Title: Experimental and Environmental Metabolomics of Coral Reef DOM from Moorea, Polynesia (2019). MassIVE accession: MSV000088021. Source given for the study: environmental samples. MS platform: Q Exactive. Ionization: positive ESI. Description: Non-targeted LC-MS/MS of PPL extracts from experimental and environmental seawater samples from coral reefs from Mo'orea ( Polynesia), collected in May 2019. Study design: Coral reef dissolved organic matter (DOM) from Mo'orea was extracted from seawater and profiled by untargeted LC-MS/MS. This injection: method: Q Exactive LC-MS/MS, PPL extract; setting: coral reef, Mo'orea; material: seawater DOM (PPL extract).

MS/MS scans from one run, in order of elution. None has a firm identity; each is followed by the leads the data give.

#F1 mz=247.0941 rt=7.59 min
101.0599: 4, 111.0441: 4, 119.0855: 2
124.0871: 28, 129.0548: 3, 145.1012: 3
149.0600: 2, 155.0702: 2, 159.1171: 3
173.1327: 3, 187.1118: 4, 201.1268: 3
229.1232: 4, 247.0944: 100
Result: Likely formula C12H16O4 ([M+Na]+, ion C12H16NaO4+).

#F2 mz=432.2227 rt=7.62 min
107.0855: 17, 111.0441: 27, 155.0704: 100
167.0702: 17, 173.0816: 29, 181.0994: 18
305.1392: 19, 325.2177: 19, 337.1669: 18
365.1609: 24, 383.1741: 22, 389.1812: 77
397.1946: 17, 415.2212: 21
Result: Tentative composition C20H34NO9+.
Peak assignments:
  m/z 415.2212 C20H33NO8+•
  m/z 389.1812 C18H29O9+ (loss of C2H5N)
  m/z 365.1609 C19H25O7+ (loss of CH9NO2)
  m/z 305.1392 C17H21O5+ (loss of C3H13NO4)
  m/z 173.0816 C8H13O4+
  m/z 167.0702 C9H11O3+
  m/z 155.0704 C8H11O3+
  m/z 111.0441 C6H7O2+
  m/z 107.0855 C8H11+

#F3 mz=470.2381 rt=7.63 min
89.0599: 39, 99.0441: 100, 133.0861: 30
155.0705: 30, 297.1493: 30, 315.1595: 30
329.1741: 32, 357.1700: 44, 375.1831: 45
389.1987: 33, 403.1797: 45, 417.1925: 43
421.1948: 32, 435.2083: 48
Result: Tentative composition C23H36NO9+.
Peak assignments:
  m/z 417.1925 C23H29O7+ (loss of 2 H2O + NH3)
  m/z 357.1700 C21H25O5+ (loss of C2H11NO4)
  m/z 329.1741 C20H25O4+ (loss of C3H11NO5)
  m/z 155.0705 C8H11O3+
  m/z 133.0861 C6H13O3+
  m/z 99.0441 C5H7O2+
  m/z 89.0599 C4H9O2+

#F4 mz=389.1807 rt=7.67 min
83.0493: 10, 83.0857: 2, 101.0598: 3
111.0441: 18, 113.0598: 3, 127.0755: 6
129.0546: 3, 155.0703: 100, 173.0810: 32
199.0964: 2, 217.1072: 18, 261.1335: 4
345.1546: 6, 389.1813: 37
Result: Tentative composition C18H29O9+.
Peak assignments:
  m/z 389.1813 C18H29O9+ precursor
  m/z 345.1546 C16H25O8+ (loss of C2H4O)
  m/z 217.1072 C10H17O5+ (loss of C8H12O4)
  m/z 173.0810 C8H13O4+
  m/z 155.0703 C8H11O3+
  m/z 127.0755 C7H11O2+
  m/z 111.0441 C6H7O2+
  m/z 83.0493 C5H7O+

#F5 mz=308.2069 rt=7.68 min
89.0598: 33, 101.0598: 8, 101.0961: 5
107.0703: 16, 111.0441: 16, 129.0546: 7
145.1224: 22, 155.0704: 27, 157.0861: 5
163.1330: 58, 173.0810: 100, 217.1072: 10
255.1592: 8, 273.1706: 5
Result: Composition C14H30NO6+; not identified further.
Peak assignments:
  m/z 273.1706 C14H25O5+ (loss of H2O + NH3)
  m/z 255.1592 C14H23O4+ (loss of 2 H2O + NH3)
  m/z 163.1330 C8H19O3+ (loss of C6H11NO3)
  m/z 157.0861 C8H13O3+ (loss of C6H17NO3)
  m/z 155.0704 C8H11O3+ (loss of C6H19NO3)
  m/z 145.1224 C8H17O2+ (loss of C6H13NO4)
  m/z 129.0546 C6H9O3+ (loss of C8H21NO3)
  m/z 111.0441 C6H7O2+ (loss of C8H23NO4)
  m/z 107.0703 C4H11O3+
  m/z 101.0961 C6H13O+
  m/z 101.0598 C5H9O2+
  m/z 89.0598 C4H9O2+

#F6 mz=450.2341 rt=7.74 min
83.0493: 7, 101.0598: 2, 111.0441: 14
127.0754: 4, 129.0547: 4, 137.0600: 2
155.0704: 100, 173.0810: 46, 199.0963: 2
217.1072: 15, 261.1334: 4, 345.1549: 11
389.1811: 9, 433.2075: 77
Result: Likely 1,4,7,14,17,20-hexaoxacyclohexacosane-8,13,21,26-tetrone, O=C1CCCCC(=O)OCCOCCOC(=O)CCCCC(=O)OCCOCCO1 (C20H32O10, [M+NH4]+). Likely class: Carboxylic acids and derivatives.
Chance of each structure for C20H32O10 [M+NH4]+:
  1,4,7,14,17,20-hexaoxacyclohexacosane-8,13,21,26-tetrone, O=C1CCCCC(=O)OCCOCCOC(=O)CCCCC(=O)OCCOCCO1 (0.73)
  other (0.27)
Peak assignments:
  m/z 433.2075 C20H33O10+ (loss of NH3)
  m/z 389.1811 C18H29O9+ (loss of C2H7NO)
  m/z 345.1549 C16H25O8+ (loss of C4H11NO2)
  m/z 217.1072 C10H17O5+
  m/z 173.0810 C8H13O4+
  m/z 155.0704 C8H11O3+
  m/z 127.0754 C7H11O2+
  m/z 111.0441 C6H7O2+
  m/z 83.0493 C5H7O+

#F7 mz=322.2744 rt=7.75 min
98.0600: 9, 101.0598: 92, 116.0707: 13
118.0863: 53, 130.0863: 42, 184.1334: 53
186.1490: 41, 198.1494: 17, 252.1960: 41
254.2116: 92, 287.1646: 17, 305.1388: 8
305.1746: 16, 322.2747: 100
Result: Likely formula C20H35NO2 ([M+H]+, ion C20H36NO2+).
Peak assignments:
  m/z 322.2747 C20H36NO2+ precursor
  m/z 254.2116 C15H28NO2+ (loss of C5H8)
  m/z 252.1960 C15H26NO2+ (loss of C5H10)
  m/z 198.1494 C11H20NO2+ (loss of C9H16)
  m/z 186.1490 C10H20NO2+ (loss of C10H16)
  m/z 184.1334 C10H18NO2+ (loss of C10H18)
  m/z 130.0863 C6H12NO2+ (loss of C14H24)
  m/z 118.0863 C5H12NO2+
  m/z 116.0707 C5H10NO2+
  m/z 101.0598 C5H9O2+
  m/z 98.0600 C5H8NO+

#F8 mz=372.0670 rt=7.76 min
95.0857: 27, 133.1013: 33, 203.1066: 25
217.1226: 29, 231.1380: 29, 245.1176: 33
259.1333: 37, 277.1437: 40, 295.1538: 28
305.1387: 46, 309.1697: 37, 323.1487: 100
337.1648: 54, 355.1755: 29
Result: Fragments with one fitting formula: 133.1013 C10H13+, 95.0857 C7H11+.
